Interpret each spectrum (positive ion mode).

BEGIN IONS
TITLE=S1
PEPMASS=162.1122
85.0293 333
102.0606 37
102.0918 551 C5H12NO+
103.0390 576 C4H7O3+
103.0943 38
104.0425 47
160.0981 66
160.1339 70
162.1118 999 C7H16NO3+ precursor
END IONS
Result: Composition C7H16NO3+; not identified further. A better scan would help confirm this. Observed at 16 s.

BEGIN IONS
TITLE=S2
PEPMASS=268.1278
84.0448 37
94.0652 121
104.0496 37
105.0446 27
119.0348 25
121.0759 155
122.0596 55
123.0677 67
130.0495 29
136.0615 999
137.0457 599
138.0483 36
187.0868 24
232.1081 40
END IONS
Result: Ion formula probably C12H18N3O4+. A better scan would help confirm this. Observed at 22 s.

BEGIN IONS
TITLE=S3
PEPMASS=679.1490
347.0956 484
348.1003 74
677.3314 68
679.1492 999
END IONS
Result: C28H32NaO18+; most likely C28H32O18 as [M+Na]+. No structure assigned. Class: Flavonoids. Observed at 219 s.
Chance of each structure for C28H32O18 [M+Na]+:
COc1c(O)cc2oc(-c3ccc(O)c(O)c3)c(OC3OC(CO)C(OC4OC(CO)C(O)C(O)C4O)C(O)C3O)c(=O)c2c1O 11%
COc1c(O)cc(-c2oc3cc(O)cc(O)c3c(=O)c2OC2OC(CO)C(OC3OC(CO)C(O)C(O)C3O)C(O)C2O)cc1O 8%
COc1c(O)cc2oc(-c3ccc(O)c(O)c3)c(OC3OC(CO)C(O)C(OC4OC(CO)C(O)C(O)C4O)C3O)c(=O)c2c1O 6%
COc1c(O)cc(-c2oc3cc(O)cc(O)c3c(=O)c2OC2OC(COC3OC(CO)C(O)C(O)C3O)C(O)C(O)C2O)cc1O (in silico) 6%
not listed 69%

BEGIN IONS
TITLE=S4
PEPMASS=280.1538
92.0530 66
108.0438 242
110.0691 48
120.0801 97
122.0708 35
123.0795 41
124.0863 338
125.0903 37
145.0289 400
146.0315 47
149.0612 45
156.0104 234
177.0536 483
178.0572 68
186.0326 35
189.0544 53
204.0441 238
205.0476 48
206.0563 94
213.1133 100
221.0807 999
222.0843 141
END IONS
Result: Losses from the precursor: C3H9N to 221.0807. By mass alone: 124.0863 C6H10N3+, 120.0801 C8H10N+. Formula candidates: C15H22NO4+ (score 0.45, explains 45%). Observed at 173 s.

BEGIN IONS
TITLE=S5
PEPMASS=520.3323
70.0654 72
86.0974 84
89.0601 299 C4H9O2+ (*CCOCCO)
129.0996 91
133.0863 999 C6H13O3+ (*CCOCCOCCO)
134.0871 115
136.0745 332
137.0745 70
143.1162 75
177.1129 372 C8H17O4+ (*CCOCCOCCOCCO)
201.1229 167
229.1169 69
274.1253 65
503.3088 172
END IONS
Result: [M+NH4]+ of C22H46O12, probably undecaethylene glycol, OCCOCCOCCOCCOCCOCCOCCOCCOCCOCCOCCO. A better scan would help confirm this. Observed at 223 s.
Chance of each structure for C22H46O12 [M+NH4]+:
undecaethylene glycol, OCCOCCOCCOCCOCCOCCOCCOCCOCCOCCOCCO 76%
not listed 24%

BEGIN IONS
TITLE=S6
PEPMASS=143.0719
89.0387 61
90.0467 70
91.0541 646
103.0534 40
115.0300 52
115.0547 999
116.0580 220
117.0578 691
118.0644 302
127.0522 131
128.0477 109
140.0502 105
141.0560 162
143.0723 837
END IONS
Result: By mass alone: 115.0547 C9H7+, 91.0541 C7H7+, 89.0387 C7H5+. Often a marker: 91.0541 (benzyl or tropylium); isomers are possible. Observed at 59 s.

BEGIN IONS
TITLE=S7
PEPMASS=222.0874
91.0552 74
106.0652 86 C7H8N+
107.0488 49 C7H7O+
108.0517 42
111.0443 52 C6H7O2+
118.0615 45 C3H8N3O2+
119.0745 104
120.0458 39
120.0767 38
123.0486 36
134.0596 999 C8H8NO+
135.0628 124
136.0747 42 C8H10NO+
143.0721 37
158.0978 79
159.0986 59
176.1046 114
190.0617 39
204.0788 66
205.0660 45
220.1295 51
222.0874 62 C10H12N3O3+ precursor
END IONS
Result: Ion formula probably C10H12N3O3+. The call may need more than this one scan. Observed at 47 s.

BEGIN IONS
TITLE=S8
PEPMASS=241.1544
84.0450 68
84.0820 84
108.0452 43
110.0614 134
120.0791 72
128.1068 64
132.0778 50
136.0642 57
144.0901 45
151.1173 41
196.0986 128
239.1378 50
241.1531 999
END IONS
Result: Ion formula probably C12H21N2O3+. A better scan would help confirm this. Observed at 29 s.

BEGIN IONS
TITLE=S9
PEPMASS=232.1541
84.0792 41
85.0289 999 C4H5O2+
127.0301 49
136.0745 43
144.1023 113 C7H14NO2+
150.0577 43
154.0908 40
173.0785 75
230.1283 142
232.1522 110 C11H22NO4+ precursor
END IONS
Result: Ion formula probably C11H22NO4+. The call may need more than this one scan. Observed at 38 s.

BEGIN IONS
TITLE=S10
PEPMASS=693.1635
110.0687 22
129.1037 29
210.1235 17
347.0367 17 C14H12NaO9+
347.0940 409 C12H20NaO10+
348.0967 81
353.0234 20
355.0695 22
368.0485 35
369.0532 39
445.2886 18
447.1859 21
672.3405 20
691.3913 19
693.1633 999 C29H34NaO18+ precursor
END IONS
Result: [M+Na]+ of C29H34O18; a weak lead is COc1cc(-c2oc3cc(O)cc(O)c3c(=O)c2OC2OC(COC3OC(CO)C(O)C(O)C3O)C(O)C(O)C2O)cc(OC)c1O or something close to it. Class: Flavonoids. Observed at 232 s.
Chance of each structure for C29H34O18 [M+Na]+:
COc1cc(-c2oc3cc(O)c(OC)c(O)c3c(=O)c2OC2OC(COC3OC(CO)C(O)C(O)C3O)C(O)C(O)C2O)ccc1O 11%
COc1cc(-c2oc3cc(O)cc(O)c3c(=O)c2OC2OC(COC3OC(CO)C(O)C(O)C3O)C(O)C(O)C2O)cc(OC)c1O 7%
not listed 82%

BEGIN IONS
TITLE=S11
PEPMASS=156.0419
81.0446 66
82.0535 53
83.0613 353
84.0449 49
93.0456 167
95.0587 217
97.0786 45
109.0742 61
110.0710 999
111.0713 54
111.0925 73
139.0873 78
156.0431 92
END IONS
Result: By mass alone: 81.0446 C4H5N2+. Observed at 17 s.

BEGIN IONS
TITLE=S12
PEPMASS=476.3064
70.0658 138
86.0963 225
89.0600 633 C4H9O2+
120.0802 169
129.0994 121
133.0864 999 C6H13O3+
143.1203 140
156.1024 115 C8H14NO2+
167.0825 107
168.0743 104
177.1118 291 C8H17O4+
178.1193 100
192.0503 107 C6H10NO6+
234.1273 127 C17H16N+
251.0892 106
317.0660 454
459.2782 252 C20H43O11+
474.2644 184
END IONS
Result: Ion formula probably C20H46NO11+. Observed at 217 s.

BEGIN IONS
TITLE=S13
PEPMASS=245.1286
70.0659 140 C4H8N+
91.0560 75
98.0601 150 C5H8NO+
103.0527 75
105.0687 67
118.0664 136
120.0809 999 C8H10N+
121.0834 112
125.0714 54 C6H9N2O+
128.0539 52
130.0664 135
131.0466 65
132.0793 197
137.0700 77 C7H9N2O+
142.0576 70
144.0802 137 C10H10N+
146.0601 510 C9H8NO+
153.0651 142 C7H9N2O2+
154.0737 799 C7H10N2O2+•
155.0781 70
159.0909 494 C10H11N2+
170.0612 102
172.1136 113
174.1244 52
188.0682 201
201.1031 72
202.0871 90
217.1368 54
245.1278 162 C14H17N2O2+ precursor
END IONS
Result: Likely cyclo(L-Phe-D-Pro), O=C1NC(Cc2ccccc2)C(=O)N2CCCC12 or a close isomer (C14H16N2O2, [M+H]+). Class: Carboxylic acids and derivatives. Observed at 220 s.
Chance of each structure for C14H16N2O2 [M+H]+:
cyclo(L-Phe-D-Pro), O=C1NC(Cc2ccccc2)C(=O)N2CCCC12 84%
3-benzyl-6-propan-2-ylidenepiperazine-2,5-dione, CC(C)=C1NC(=O)C(Cc2ccccc2)NC1=O 3%
not listed 13%

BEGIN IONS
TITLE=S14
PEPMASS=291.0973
110.0723 38
118.0661 93
120.0815 29
130.0656 666 C9H8N+
132.0805 337 C9H10N+
133.0812 39
142.0655 158 C10H8N+
143.0724 42
144.0804 71 C10H10N+
146.0587 282
156.0787 38
157.0766 128 C10H9N2+
158.0643 66
158.0836 98
159.0911 999 C10H11N2+
160.0938 111
167.0619 36
169.0742 38
170.0600 307 C11H8NO+
171.0628 63
181.0741 28
183.0888 79
184.0764 103 C12H10NO+
185.0711 562 C11H9N2O+
186.0770 69
187.0873 88 C11H11N2O+
188.0699 310 C11H10NO2+
189.0780 44
192.0724 27
200.0692 113
201.1025 76 C12H13N2O+
227.0784 232 C10H13NO5+•
228.0841 37
245.0899 81
246.0969 41
END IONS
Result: [M+H]+ of C14H14N2O5; best candidate, uncertain: Malonyltryptophan, O=C(O)CC(=O)NC(Cc1c[nH]c2ccccc12)C(=O)O. Class: Carboxylic acids and derivatives. Observed at 215 s.
Chance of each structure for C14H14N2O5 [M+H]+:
Malonyltryptophan, O=C(O)CC(=O)NC(Cc1c[nH]c2ccccc12)C(=O)O 66%
not listed 34%

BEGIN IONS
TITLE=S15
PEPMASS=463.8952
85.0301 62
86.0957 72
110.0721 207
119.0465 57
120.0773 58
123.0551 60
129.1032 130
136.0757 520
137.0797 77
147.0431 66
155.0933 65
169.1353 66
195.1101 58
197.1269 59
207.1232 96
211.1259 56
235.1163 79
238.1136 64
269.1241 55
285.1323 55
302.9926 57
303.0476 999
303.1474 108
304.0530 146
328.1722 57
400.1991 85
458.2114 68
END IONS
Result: By mass alone: 136.0757 C8H10NO+, 123.0551 C6H7N2O+, 86.0957 C5H12N+. Often a marker: 136.0757 (tyrosine immonium); isomers are possible. Observed at 229 s.

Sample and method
Source given for the study: food metagenome
MS platform: maXis
Preparation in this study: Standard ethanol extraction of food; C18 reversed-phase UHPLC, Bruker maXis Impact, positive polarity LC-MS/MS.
Extract: ethanol
Method: C18 RP-UHPLC, maXis Impact, positive LC-MS/MS
Material: Mushrooms_cooked_from_fresh_NS_as_to_fat_added_in_cooking
Data set: GFOP - Food - Plate13 complex
Tags: Global FoodOmics, GFOP, food, complex foods, metabolome, microbiome
